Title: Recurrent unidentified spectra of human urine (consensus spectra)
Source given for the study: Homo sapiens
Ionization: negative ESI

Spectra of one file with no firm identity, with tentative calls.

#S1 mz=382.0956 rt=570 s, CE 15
strong (30-100%) | 314.1070 [C14H20NO5S- (loss of CHNaO2)]
weak (0-10%) | 382.0935 [precursor],187.0070
What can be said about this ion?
C15H21NNaO7S-; most likely C14H21NO5S as [M-H+HCOONa]-. No structure assigned. Another ion of the same compound would help confirm this. Confidence 0.84.

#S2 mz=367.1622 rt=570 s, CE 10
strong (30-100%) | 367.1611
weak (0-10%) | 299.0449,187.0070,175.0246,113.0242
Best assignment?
Ion formula probably C15H27O10-.

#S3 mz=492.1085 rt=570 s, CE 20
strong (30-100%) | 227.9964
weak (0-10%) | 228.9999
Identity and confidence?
Ranked ion formulas (unconfirmed): C21H22N3O9S-, score 0.19.

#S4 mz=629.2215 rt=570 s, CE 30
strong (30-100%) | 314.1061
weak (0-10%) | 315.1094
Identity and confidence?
The ion is C28H41N2O10S2-. Another ion of the same compound would help confirm this. Confidence 0.94.

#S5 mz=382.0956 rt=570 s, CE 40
strong (30-100%) | 314.1069 [C14H20NO5S- (loss of CHNaO2)],234.1500 [C14H20NO2-]
weak (0-10%) | 187.0070 [C7H7O4S-],79.9572
What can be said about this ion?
C15H21NNaO7S-; most likely C14H21NO5S as [M-H+HCOONa]-. No structure assigned. Another ion of the same compound would help confirm this. Confidence 0.84.

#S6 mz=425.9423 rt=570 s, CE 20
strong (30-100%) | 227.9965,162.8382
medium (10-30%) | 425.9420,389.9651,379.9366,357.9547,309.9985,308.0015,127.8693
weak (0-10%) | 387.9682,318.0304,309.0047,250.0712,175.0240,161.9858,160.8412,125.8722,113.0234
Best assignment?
Reads as inorganic or metal-containing ion. Confidence 0.80.

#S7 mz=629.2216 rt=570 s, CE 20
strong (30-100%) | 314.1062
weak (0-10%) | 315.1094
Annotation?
The ion is C28H41N2O10S2-. Another ion of the same compound would help confirm this. Confidence 0.94.

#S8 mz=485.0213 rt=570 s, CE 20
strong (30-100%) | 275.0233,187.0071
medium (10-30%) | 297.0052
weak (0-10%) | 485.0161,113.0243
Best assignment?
Ranked ion formulas (unconfirmed): C22H15O9P2-, score 0.13.
